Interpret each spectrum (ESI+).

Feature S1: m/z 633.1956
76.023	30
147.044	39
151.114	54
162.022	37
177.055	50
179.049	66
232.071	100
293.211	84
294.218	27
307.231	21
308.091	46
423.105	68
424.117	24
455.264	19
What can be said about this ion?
No annotation. Eluted at 247 s.

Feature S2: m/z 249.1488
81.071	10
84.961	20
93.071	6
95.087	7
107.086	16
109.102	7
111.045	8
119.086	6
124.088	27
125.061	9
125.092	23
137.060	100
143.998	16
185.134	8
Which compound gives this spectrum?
C15H21O3+; most likely C15H20O3 as [M+H]+. No structure assigned. Eluted at 273 s.
Peaks:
137.060 C8H9O2+
119.086 C9H11+
107.086 C8H11+
95.087 C7H11+
93.071 C7H9+
81.071 C6H9+

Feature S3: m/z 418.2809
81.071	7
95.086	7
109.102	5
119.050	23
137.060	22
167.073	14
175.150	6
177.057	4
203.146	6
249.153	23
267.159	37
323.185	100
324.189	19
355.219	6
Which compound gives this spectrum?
Fragments with one fitting formula: 95.086 C7H11+, 81.071 C6H9+. Eluted at 247 s.

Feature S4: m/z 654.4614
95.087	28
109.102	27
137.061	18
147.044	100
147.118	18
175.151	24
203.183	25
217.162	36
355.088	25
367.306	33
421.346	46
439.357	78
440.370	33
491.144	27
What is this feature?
Ion formula C36H64NO9+; adduct and structure open. Eluted at 283 s.

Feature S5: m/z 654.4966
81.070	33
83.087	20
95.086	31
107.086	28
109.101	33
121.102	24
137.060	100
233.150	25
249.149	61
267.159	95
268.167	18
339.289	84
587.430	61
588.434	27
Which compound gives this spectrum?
Fragments with one fitting formula: 121.102 C9H13+, 109.101 C8H13+, 107.086 C8H11+, 95.086 C7H11+, 83.087 C6H11+, 81.070 C6H9+. Eluted at 367 s.

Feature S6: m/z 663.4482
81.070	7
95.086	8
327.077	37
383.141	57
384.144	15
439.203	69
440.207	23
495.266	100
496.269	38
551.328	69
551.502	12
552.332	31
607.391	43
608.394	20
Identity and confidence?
[M+H]+ of C42H63O4P, probably Tris(2,4-di-tert-butylphenyl)phosphate, CC(C)(C)c1ccc(OP(=O)(Oc2ccc(C(C)(C)C)cc2C(C)(C)C)Oc2ccc(C(C)(C)C)cc2C(C)(C)C)c(C(C)(C)C)c1. Eluted at 347 s.
Peaks:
607.391 C38H56O4P+ (loss of C4H8)
551.328 C34H48O4P+
495.266 C30H40O4P+
439.203 C26H32O4P+
383.141 C22H24O4P+
327.077 C18H16O4P+
95.086 C7H11+
81.070 C6H9+
Chance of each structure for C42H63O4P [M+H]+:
0.82 Tris(2,4-di-tert-butylphenyl)phosphate, CC(C)(C)c1ccc(OP(=O)(Oc2ccc(C(C)(C)C)cc2C(C)(C)C)Oc2ccc(C(C)(C)C)cc2C(C)(C)C)c(C(C)(C)C)c1
0.18 other

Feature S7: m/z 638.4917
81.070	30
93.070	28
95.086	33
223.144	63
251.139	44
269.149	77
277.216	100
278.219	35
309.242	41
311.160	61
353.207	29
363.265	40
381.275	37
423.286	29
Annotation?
Fragments with one fitting formula: 95.086 C7H11+, 93.070 C7H9+, 81.070 C6H9+. Eluted at 357 s.

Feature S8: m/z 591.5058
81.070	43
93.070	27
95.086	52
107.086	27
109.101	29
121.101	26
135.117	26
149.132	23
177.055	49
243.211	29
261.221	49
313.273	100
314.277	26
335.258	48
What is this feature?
Fragments with one fitting formula: 149.132 C11H17+, 135.117 C10H15+, 121.101 C9H13+, 109.101 C8H13+, 107.086 C8H11+, 95.086 C7H11+, 93.070 C7H9+, 81.070 C6H9+. Eluted at 400 s.

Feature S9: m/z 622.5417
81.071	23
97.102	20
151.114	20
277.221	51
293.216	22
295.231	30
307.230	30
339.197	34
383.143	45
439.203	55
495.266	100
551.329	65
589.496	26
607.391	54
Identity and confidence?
Tentative composition C38H72NO5+. Some main peaks are unassigned, so the spectrum may be mixed. Eluted at 412 s.

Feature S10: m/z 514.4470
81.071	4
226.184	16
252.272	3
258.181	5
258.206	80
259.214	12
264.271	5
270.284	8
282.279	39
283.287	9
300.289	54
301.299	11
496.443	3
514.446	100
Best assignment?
Tentatively the lipid Cer 30:1;O4 (C30H59NO5, [M+H]+). Eluted at 418 s.
Peaks:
514.446 C30H60NO5+ precursor
300.289 C18H38NO2+
282.279 C18H36NO+
258.206 C14H28NO3+
81.071 C6H9+

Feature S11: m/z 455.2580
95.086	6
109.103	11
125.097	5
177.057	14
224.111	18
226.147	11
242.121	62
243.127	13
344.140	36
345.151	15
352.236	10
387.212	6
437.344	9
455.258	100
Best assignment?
Fragments with one fitting formula: 95.086 C7H11+. Eluted at 244 s.

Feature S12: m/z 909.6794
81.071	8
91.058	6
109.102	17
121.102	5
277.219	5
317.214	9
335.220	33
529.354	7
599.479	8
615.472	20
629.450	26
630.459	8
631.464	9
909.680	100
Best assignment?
Fragments with one fitting formula: 121.102 C9H13+, 109.102 C8H13+, 81.071 C6H9+. Eluted at 419 s.

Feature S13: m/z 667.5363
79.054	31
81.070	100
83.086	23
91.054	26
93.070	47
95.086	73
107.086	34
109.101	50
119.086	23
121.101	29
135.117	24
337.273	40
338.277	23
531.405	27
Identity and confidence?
Tentative composition C36H75O10+. This ion alone may not settle the call. Eluted at 375 s.
Peaks:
337.273 C21H37O3+
135.117 C10H15+
121.101 C9H13+
119.086 C9H11+
109.101 C8H13+
107.086 C8H11+
95.086 C7H11+
93.070 C7H9+
91.054 C7H7+
83.086 C6H11+
81.070 C6H9+
79.054 C6H7+

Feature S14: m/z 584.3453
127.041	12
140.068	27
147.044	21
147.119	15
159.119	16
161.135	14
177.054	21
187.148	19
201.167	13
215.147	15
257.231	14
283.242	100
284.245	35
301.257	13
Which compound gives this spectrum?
Not annotated. Eluted at 233 s.

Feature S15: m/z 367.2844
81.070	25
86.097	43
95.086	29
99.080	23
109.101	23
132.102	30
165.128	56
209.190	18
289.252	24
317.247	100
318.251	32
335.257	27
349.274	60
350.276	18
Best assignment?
Mass differences fit H2O to 349.274, CH4O to 335.257. Fragments with one fitting formula: 109.101 C8H13+, 95.086 C7H11+, 86.097 C5H12N+, 81.070 C6H9+. Eluted at 337 s.

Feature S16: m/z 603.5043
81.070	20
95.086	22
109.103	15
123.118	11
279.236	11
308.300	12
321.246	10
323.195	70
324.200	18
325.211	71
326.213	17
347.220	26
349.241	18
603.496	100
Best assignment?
Fragments with one fitting formula: 95.086 C7H11+, 81.070 C6H9+. Eluted at 418 s.

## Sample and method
Source: Zea mays
Acquired on: Q-Exactive
Preparation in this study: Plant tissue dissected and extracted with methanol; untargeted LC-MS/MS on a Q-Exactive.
Material: corn plant tissue
Extract: methanol
Treatment: untreated control
Title: Corn-Bacillus Interaction V
